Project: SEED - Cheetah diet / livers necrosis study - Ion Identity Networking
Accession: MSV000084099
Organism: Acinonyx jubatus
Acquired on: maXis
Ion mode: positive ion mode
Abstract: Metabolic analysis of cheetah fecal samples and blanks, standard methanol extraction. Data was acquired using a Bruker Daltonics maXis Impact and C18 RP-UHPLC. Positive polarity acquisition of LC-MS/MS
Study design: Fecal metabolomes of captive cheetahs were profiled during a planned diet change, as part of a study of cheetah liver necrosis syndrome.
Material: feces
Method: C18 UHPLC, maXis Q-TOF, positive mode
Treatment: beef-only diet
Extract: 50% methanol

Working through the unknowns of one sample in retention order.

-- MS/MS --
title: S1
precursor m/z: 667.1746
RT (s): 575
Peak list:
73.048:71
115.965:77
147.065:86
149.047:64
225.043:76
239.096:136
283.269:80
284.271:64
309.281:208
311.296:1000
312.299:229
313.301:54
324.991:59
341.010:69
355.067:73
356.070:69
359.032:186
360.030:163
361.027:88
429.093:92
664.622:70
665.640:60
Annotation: Likely siloxane background ion. A better scan would help confirm this.

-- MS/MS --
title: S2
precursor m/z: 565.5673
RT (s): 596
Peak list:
281.296:182 "C18H37N2+"
282.280:1000 "C18H36NO+"
283.283:214
299.306:201 "C18H39N2O+"
300.307:59
309.327:178 "C20H41N2+"
310.311:930 "C20H40NO+"
311.315:250
312.318:31
327.339:242 "C20H43N2O+"
328.343:59
563.401:37
565.564:120 "C36H73N2O2+ (precursor)"
Annotation: [M+H]+ of C36H72N2O2; probably N-[2-(hexadecanoylamino)ethyl]octadecanamide, CCCCCCCCCCCCCCCCCC(=O)NCCNC(=O)CCCCCCCCCCCCCCC or a near isomer. Class: Fatty Acyls.
Chance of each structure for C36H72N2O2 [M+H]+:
- 0.73 N-[2-(hexadecanoylamino)ethyl]octadecanamide, CCCCCCCCCCCCCCCCCC(=O)NCCNC(=O)CCCCCCCCCCCCCCC
- 0.27 other

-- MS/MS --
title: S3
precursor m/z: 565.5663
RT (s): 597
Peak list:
281.296:203 "C18H37N2+"
282.280:1000 "C18H36NO+"
283.284:238
284.287:42
299.305:278 "C18H39N2O+"
300.307:61
309.327:211 "C20H41N2+"
310.310:967 "C20H40NO+"
311.316:218
327.338:242 "C20H43N2O+"
328.336:45
565.573:85 "C36H73N2O2+ (precursor)"
Annotation: [M+H]+ of C36H72N2O2; probably N-[2-(hexadecanoylamino)ethyl]octadecanamide, CCCCCCCCCCCCCCCCCC(=O)NCCNC(=O)CCCCCCCCCCCCCCC or a near isomer.
Chance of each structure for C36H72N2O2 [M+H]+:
- 0.73 N-[2-(hexadecanoylamino)ethyl]octadecanamide, CCCCCCCCCCCCCCCCCC(=O)NCCNC(=O)CCCCCCCCCCCCCCC
- 0.27 other

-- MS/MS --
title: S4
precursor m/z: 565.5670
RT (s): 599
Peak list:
281.295:185 "C18H37N2+"
282.280:1000 "C18H36NO+"
283.283:182
299.306:213 "C18H39N2O+"
300.309:59
309.327:172 "C20H41N2+"
310.311:943 "C20H40NO+"
311.315:186
327.338:195 "C20H43N2O+"
328.340:36
565.567:66 "C36H73N2O2+ (precursor)"
Annotation: [M+H]+ of C36H72N2O2; probably N-[2-(hexadecanoylamino)ethyl]octadecanamide, CCCCCCCCCCCCCCCCCC(=O)NCCNC(=O)CCCCCCCCCCCCCCC or a near isomer.
Chance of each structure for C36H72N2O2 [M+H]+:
- 0.73 N-[2-(hexadecanoylamino)ethyl]octadecanamide, CCCCCCCCCCCCCCCCCC(=O)NCCNC(=O)CCCCCCCCCCCCCCC
- 0.27 other

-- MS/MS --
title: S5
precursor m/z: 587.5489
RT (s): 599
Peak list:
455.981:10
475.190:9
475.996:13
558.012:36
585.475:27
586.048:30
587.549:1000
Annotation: The ion is C36H72N2NaO2+. Another ion of the same compound would help confirm this.

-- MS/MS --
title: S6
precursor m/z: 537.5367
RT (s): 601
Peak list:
115.967:45
253.041:39
267.003:49
281.291:58
282.281:1000 "C18H36NO+"
283.286:229
284.297:58 "C18H38NO+"
299.306:240 "C18H39N2O+"
311.289:41
318.795:42
336.799:46
363.785:88
381.802:60
408.790:128
415.807:37
426.801:39
535.399:47
537.534:47 "C34H69N2O2+ (precursor)"
Annotation: [M+H]+ of C34H68N2O2; a weak lead is N-[2-(hexadecanoylamino)ethyl]hexadecanamide, CCCCCCCCCCCCCCCC(=O)NCCNC(=O)CCCCCCCCCCCCCCC or something close to it. Class: Fatty Acyls.
Chance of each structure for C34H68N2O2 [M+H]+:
- 0.64 N-[2-(hexadecanoylamino)ethyl]hexadecanamide, CCCCCCCCCCCCCCCC(=O)NCCNC(=O)CCCCCCCCCCCCCCC
- 0.36 other

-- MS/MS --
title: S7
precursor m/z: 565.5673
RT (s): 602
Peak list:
281.296:162 "C18H37N2+"
282.280:1000 "C18H36NO+"
283.283:186
299.306:230 "C18H39N2O+"
300.309:60
309.327:186 "C20H41N2+"
310.311:972 "C20H40NO+"
311.315:212
327.337:229 "C20H43N2O+"
328.341:50
565.567:78 "C36H73N2O2+ (precursor)"
Annotation: [M+H]+ of C36H72N2O2; probably N-[2-(hexadecanoylamino)ethyl]octadecanamide, CCCCCCCCCCCCCCCCCC(=O)NCCNC(=O)CCCCCCCCCCCCCCC or a near isomer. Class: Fatty Acyls.
Chance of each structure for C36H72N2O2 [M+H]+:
- 0.73 N-[2-(hexadecanoylamino)ethyl]octadecanamide, CCCCCCCCCCCCCCCCCC(=O)NCCNC(=O)CCCCCCCCCCCCCCC
- 0.27 other

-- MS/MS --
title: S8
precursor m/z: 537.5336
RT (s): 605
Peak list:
253.043:31
281.295:193 "C18H37N2+"
282.279:1000 "C18H36NO+"
283.287:161
284.284:41
289.796:31
299.307:239 "C18H39N2O+"
300.318:40
309.104:51
318.791:64
363.787:103
365.173:71
371.158:45
381.803:53
397.796:53
408.779:75
426.802:34
453.779:70
471.799:36
535.342:30
535.410:31
537.538:36 "C34H69N2O2+ (precursor)"
Annotation: [M+H]+ of C34H68N2O2; a weak lead is N-[2-(hexadecanoylamino)ethyl]hexadecanamide, CCCCCCCCCCCCCCCC(=O)NCCNC(=O)CCCCCCCCCCCCCCC or something close to it.
Chance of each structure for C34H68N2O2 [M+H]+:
- 0.63 N-[2-(hexadecanoylamino)ethyl]hexadecanamide, CCCCCCCCCCCCCCCC(=O)NCCNC(=O)CCCCCCCCCCCCCCC
- 0.37 other

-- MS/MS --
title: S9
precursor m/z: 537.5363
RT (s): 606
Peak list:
281.295:100 "C18H37N2+"
282.281:1000 "C18H36NO+"
283.283:243
299.305:290
309.107:36
318.796:49
336.803:47
363.791:73
365.170:36
371.163:34
381.801:73
408.784:54
426.794:41
444.802:43
453.786:42
471.796:63
489.812:32
499.277:64
537.532:33 "C34H69N2O2+ (precursor)"
Annotation: [M+H]+ of C34H68N2O2; a weak lead is N-[2-(hexadecanoylamino)ethyl]hexadecanamide, CCCCCCCCCCCCCCCC(=O)NCCNC(=O)CCCCCCCCCCCCCCC or something close to it.
Chance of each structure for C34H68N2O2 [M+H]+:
- 0.66 N-[2-(hexadecanoylamino)ethyl]hexadecanamide, CCCCCCCCCCCCCCCC(=O)NCCNC(=O)CCCCCCCCCCCCCCC
- 0.34 other

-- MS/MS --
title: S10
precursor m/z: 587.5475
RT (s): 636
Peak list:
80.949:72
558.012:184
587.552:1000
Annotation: The ion is C36H72N2NaO2+. Another ion of the same compound would help confirm this.

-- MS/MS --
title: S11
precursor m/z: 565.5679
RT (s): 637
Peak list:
281.293:137
282.220:32
282.280:1000 "C18H36NO+"
283.282:286
299.305:230
300.308:71
309.329:163 "C20H41N2+"
310.266:33
310.311:899 "C20H40NO+"
311.315:203
327.340:196
328.340:55
562.345:37
562.396:37
563.375:47
565.562:166 "C36H73N2O2+ (precursor)"
Annotation: Tentative composition C36H73N2O2+. This spectrum alone may not be enough to confirm it.
Chance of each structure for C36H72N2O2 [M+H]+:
- 0.11 N-[2-(hexadecanoylamino)ethyl]octadecanamide, CCCCCCCCCCCCCCCCCC(=O)NCCNC(=O)CCCCCCCCCCCCCCC
- 0.05 CCCCCCCCCCCCCCCC(=O)NCCN(CC)C(=O)CCCCCCCCCCCCCCC (in silico)
- 0.84 other

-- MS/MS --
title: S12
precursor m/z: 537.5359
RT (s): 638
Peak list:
82.947:32
274.800:30
281.297:138 "C18H37N2+"
282.280:1000 "C18H36NO+"
283.282:83
299.062:49
299.306:74 "C18H39N2O+"
300.312:42
318.793:173
319.799:58
336.802:101
363.790:121
371.158:62
381.801:63
408.786:108
426.799:44
453.785:136
471.797:33
489.803:36
535.325:31
537.531:42 "C34H69N2O2+ (precursor)"
Annotation: [M+H]+ of C34H68N2O2; a weak lead is N-[2-(hexadecanoylamino)ethyl]hexadecanamide, CCCCCCCCCCCCCCCC(=O)NCCNC(=O)CCCCCCCCCCCCCCC or something close to it.
Chance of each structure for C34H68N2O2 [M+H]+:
- 0.64 N-[2-(hexadecanoylamino)ethyl]hexadecanamide, CCCCCCCCCCCCCCCC(=O)NCCNC(=O)CCCCCCCCCCCCCCC
- 0.36 other

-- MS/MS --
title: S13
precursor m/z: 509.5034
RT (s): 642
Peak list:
226.217:164 "C14H28NO+"
227.218:56
243.243:46
253.266:85
254.250:1000 "C16H32NO+"
255.253:202
256.258:36
271.275:304 "C16H35N2O+"
272.267:35
281.297:170 "C18H37N2+"
282.281:977 "C18H36NO+"
283.284:219
299.305:209 "C18H39N2O+"
300.302:45
310.313:143
318.800:47
363.778:35
381.803:39
426.799:36
507.330:76
Annotation: [M+H]+ of C32H64N2O2; a weak lead is N-[2-(tetradecanoylamino)ethyl]hexadecanamide, CCCCCCCCCCCCCCCC(=O)NCCNC(=O)CCCCCCCCCCCCC or something close to it.
Chance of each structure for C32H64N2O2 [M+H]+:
- 0.50 N-[2-(tetradecanoylamino)ethyl]hexadecanamide, CCCCCCCCCCCCCCCC(=O)NCCNC(=O)CCCCCCCCCCCCC
- 0.50 other

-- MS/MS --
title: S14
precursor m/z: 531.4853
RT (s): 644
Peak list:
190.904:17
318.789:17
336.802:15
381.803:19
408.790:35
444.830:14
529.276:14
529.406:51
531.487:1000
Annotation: The ion is C32H64N2NaO2+. Another ion of the same compound would help confirm this.

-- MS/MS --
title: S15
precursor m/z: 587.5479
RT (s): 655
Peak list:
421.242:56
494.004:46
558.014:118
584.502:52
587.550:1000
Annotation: The ion is C36H72N2NaO2+. Another ion of the same compound would help confirm this.

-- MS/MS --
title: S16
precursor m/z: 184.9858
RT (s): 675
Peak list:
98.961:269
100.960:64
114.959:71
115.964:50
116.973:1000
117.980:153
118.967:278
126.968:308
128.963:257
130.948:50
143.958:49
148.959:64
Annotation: Likely inorganic or metal-containing ion.

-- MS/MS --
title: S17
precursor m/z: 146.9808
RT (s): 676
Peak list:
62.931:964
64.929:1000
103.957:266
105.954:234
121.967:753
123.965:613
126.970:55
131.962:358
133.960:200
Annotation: Likely inorganic or metal-containing ion.

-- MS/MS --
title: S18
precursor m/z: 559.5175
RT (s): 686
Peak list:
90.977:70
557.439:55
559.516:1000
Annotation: Likely inorganic or metal-containing ion. A better scan would help confirm this.

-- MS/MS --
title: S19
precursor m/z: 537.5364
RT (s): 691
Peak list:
281.297:145 "C18H37N2+"
282.280:1000 "C18H36NO+"
283.284:192
299.307:242 "C18H39N2O+"
300.313:38
318.788:34
381.800:35
537.536:41 "C34H69N2O2+ (precursor)"
Annotation: [M+H]+ of C34H68N2O2; a weak lead is N-[2-(hexadecanoylamino)ethyl]hexadecanamide, CCCCCCCCCCCCCCCC(=O)NCCNC(=O)CCCCCCCCCCCCCCC or something close to it. A better scan would help confirm this.
Chance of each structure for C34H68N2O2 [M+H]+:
- 0.56 N-[2-(hexadecanoylamino)ethyl]hexadecanamide, CCCCCCCCCCCCCCCC(=O)NCCNC(=O)CCCCCCCCCCCCCCC
- 0.44 other
